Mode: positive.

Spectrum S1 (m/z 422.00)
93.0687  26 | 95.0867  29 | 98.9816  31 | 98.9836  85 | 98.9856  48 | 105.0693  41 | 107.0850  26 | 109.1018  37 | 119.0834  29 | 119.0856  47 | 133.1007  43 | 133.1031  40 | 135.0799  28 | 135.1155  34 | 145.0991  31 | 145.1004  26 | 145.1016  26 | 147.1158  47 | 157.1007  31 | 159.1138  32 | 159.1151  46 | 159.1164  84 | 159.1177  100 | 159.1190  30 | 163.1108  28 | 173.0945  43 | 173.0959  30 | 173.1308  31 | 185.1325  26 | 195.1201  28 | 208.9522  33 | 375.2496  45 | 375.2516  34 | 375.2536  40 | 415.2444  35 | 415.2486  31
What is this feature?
Reads as inorganic or metal-containing ion. This scan alone may not settle the call. Estimated probability 0.78. Observed at 14.4 min.

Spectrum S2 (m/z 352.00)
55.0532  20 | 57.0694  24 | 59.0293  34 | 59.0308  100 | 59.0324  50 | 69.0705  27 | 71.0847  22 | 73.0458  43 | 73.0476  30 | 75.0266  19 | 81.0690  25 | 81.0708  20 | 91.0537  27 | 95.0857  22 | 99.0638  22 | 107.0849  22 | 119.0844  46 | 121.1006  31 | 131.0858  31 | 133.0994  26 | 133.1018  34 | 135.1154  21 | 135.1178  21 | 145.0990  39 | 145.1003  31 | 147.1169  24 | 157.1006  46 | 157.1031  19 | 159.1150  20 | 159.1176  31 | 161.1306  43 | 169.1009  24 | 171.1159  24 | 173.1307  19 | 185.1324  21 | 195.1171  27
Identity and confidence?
By mass alone: 147.1169 C11H15+, 131.0858 C10H11+, 95.0857 C7H11+. No formula scored well. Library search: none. Observed at 14.4 min.

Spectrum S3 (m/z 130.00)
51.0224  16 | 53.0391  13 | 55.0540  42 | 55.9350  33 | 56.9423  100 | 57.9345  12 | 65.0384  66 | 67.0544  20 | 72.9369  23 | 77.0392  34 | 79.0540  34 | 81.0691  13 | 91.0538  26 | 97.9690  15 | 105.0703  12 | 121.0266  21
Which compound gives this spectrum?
No formula scored well. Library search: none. Observed at 14.5 min.

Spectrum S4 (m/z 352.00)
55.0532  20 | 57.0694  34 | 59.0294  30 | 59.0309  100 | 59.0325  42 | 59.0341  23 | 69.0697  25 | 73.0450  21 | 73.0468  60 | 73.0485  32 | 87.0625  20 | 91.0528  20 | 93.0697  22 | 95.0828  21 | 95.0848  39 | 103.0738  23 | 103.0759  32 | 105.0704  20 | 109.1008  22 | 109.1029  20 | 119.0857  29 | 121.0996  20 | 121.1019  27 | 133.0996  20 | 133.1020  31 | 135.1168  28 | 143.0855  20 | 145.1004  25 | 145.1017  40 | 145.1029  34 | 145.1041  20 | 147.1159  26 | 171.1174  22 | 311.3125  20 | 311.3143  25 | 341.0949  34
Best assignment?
By mass alone: 143.0855 C11H11+, 135.1168 C10H15+, 119.0857 C9H11+, 109.1008 C8H13+, 105.0704 C8H9+, 103.0759 C5H11O2+, 93.0697 C7H9+, 69.0697 C5H9+, 57.0694 C4H9+. No formula scored well. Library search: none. Observed at 14.5 min.

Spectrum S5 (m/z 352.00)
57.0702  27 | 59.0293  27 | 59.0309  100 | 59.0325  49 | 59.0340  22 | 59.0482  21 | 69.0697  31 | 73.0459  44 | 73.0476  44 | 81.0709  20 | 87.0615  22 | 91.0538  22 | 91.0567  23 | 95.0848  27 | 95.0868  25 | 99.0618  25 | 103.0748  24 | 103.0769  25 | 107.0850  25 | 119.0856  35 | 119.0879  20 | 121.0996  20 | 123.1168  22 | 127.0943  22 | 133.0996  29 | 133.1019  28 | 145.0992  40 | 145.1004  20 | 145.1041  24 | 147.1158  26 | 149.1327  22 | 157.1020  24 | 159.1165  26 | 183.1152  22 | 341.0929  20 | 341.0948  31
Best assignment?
By mass alone: 149.1327 C11H17+, 123.1168 C9H15+, 119.0856 C9H11+, 69.0697 C5H9+, 57.0702 C4H9+. No formula scored well. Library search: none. Observed at 14.5 min.

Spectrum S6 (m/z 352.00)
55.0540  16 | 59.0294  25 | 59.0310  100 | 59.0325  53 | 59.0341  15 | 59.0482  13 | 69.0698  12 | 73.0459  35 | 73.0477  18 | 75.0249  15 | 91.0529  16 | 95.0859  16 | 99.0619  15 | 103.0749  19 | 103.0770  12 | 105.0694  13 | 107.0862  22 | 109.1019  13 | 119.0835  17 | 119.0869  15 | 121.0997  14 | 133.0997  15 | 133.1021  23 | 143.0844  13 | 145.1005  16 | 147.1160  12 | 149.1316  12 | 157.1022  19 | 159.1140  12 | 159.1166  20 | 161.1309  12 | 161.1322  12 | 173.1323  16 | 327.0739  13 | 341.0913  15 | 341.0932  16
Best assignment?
By mass alone: 95.0859 C7H11+, 69.0698 C5H9+, 55.0540 C4H7+. No formula scored well. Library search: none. Observed at 14.6 min.

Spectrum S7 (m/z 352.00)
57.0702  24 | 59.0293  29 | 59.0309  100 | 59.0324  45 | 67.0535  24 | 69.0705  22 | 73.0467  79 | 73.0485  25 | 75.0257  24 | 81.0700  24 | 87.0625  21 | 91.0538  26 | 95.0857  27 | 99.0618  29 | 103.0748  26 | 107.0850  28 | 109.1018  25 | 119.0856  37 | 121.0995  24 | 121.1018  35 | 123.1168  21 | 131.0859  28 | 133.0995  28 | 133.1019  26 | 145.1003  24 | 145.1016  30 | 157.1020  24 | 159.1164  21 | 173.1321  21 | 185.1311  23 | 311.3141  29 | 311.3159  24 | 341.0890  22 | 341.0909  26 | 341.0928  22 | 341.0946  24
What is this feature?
By mass alone: 131.0859 C10H11+, 123.1168 C9H15+, 119.0856 C9H11+, 95.0857 C7H11+, 81.0700 C6H9+, 57.0702 C4H9+. No formula scored well. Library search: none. Observed at 14.7 min.

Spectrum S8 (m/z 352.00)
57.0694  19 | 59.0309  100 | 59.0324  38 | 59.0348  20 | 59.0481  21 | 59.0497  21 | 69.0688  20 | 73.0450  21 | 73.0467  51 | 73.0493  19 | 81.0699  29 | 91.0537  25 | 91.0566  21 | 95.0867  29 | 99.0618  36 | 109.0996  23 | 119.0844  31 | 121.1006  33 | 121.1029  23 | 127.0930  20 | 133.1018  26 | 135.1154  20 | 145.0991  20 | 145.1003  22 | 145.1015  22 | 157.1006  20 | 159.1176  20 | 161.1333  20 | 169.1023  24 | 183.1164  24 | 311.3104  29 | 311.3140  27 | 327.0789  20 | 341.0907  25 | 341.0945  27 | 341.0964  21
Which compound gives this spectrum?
By mass alone: 81.0699 C6H9+. No formula scored well. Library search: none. Observed at 14.7 min.

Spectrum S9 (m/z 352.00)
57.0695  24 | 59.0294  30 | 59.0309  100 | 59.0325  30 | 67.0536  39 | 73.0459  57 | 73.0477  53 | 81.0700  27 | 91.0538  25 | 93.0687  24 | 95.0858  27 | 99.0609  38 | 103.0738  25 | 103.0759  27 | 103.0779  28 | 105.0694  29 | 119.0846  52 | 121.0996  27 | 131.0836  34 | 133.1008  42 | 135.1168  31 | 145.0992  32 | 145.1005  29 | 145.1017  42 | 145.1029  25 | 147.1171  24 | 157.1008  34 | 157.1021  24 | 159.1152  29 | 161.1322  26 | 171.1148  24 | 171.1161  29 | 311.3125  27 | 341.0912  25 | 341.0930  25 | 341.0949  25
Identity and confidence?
By mass alone: 147.1171 C11H15+, 135.1168 C10H15+, 103.0759 C5H11O2+, 95.0858 C7H11+, 91.0538 C7H7+, 81.0700 C6H9+, 57.0695 C4H9+. Possible markers: 91.0538 (benzyl or tropylium). No formula scored well. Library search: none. Observed at 14.7 min.

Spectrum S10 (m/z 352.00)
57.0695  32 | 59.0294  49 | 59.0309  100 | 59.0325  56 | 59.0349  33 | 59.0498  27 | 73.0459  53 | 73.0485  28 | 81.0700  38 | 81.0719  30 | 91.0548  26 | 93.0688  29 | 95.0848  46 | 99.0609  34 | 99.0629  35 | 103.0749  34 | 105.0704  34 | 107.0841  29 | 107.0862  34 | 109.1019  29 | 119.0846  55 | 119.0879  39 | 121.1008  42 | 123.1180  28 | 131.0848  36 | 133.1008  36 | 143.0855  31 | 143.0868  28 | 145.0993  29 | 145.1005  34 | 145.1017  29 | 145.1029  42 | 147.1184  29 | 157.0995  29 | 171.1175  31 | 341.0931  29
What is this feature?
By mass alone: 143.0855 C11H11+, 105.0704 C8H9+, 81.0700 C6H9+, 57.0695 C4H9+. No formula scored well. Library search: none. Observed at 14.8 min.

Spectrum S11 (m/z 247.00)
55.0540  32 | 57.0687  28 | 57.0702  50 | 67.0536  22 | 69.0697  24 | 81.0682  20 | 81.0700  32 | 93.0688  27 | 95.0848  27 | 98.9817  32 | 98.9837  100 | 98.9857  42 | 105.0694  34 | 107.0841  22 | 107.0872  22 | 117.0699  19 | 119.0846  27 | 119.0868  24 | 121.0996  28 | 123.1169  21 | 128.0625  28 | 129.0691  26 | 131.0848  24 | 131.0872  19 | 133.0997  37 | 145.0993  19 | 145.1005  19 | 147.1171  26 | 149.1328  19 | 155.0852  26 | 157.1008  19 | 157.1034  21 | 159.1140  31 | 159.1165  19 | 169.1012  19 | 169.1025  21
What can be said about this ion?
By mass alone: 55.0540 C4H7+. No formula scored well. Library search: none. Observed at 14.8 min.

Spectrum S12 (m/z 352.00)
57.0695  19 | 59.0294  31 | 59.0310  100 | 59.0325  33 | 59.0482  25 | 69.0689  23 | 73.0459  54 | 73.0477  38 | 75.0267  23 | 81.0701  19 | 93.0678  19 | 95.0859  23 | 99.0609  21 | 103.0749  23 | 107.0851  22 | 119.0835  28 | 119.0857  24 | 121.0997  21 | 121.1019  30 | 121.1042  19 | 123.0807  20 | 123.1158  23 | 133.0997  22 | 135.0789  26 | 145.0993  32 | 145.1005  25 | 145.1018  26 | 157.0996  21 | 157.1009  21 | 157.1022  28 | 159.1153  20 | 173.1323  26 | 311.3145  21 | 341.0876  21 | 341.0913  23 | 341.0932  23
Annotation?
By mass alone: 123.0807 C8H11O+, 119.0857 C9H11+, 107.0851 C8H11+, 95.0859 C7H11+, 81.0701 C6H9+, 57.0695 C4H9+. No formula scored well. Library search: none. Observed at 14.8 min.

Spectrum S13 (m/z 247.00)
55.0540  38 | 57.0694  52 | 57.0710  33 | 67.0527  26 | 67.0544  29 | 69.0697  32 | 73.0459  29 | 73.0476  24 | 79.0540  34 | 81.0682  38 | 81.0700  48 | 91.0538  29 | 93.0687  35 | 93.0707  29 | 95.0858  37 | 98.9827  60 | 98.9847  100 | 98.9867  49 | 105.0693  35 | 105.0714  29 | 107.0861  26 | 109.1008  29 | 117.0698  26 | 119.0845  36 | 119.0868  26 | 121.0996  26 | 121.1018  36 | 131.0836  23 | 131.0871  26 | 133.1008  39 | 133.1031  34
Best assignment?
By mass alone: 79.0540 C6H7+, 67.0544 C5H7+, 55.0540 C4H7+. No formula scored well. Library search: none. Observed at 15.0 min.

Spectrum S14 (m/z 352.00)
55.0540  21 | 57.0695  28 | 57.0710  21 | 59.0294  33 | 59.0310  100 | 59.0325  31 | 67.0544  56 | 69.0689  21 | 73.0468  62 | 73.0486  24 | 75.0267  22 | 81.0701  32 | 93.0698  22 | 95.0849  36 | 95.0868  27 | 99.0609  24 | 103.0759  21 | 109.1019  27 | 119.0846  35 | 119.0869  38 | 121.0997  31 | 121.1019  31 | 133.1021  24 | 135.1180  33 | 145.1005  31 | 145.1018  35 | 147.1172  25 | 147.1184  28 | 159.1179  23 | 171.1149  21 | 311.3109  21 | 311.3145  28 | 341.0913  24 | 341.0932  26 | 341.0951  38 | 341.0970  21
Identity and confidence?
By mass alone: 147.1172 C11H15+, 93.0698 C7H9+, 81.0701 C6H9+, 67.0544 C5H7+, 57.0695 C4H9+, 55.0540 C4H7+. No formula scored well. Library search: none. Observed at 15.1 min.

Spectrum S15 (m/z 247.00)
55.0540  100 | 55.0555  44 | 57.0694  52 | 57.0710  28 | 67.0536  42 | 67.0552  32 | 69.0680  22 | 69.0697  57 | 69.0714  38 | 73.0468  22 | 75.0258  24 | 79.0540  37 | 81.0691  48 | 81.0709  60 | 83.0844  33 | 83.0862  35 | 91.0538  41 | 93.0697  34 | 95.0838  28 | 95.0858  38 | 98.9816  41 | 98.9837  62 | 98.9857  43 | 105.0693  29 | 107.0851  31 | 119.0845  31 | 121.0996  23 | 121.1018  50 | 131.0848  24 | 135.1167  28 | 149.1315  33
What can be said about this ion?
By mass alone: 79.0540 C6H7+, 55.0540 C4H7+. No formula scored well. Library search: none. Observed at 15.2 min.

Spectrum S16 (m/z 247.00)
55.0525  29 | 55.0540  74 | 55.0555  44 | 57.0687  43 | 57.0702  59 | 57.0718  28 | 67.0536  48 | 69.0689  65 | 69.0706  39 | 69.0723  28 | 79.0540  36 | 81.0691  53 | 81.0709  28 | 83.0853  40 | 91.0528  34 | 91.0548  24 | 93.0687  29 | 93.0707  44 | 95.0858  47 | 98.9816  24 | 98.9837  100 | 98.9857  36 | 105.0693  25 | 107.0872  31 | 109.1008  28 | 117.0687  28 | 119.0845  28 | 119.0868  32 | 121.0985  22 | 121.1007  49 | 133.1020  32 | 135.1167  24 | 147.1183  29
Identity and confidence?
By mass alone: 79.0540 C6H7+, 55.0540 C4H7+. No formula scored well. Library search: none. Observed at 15.2 min.

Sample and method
Source given for the study: Water
Material: river water passive sampler extract
Method: in-house method, reversed-phase LC-HRMS
Repository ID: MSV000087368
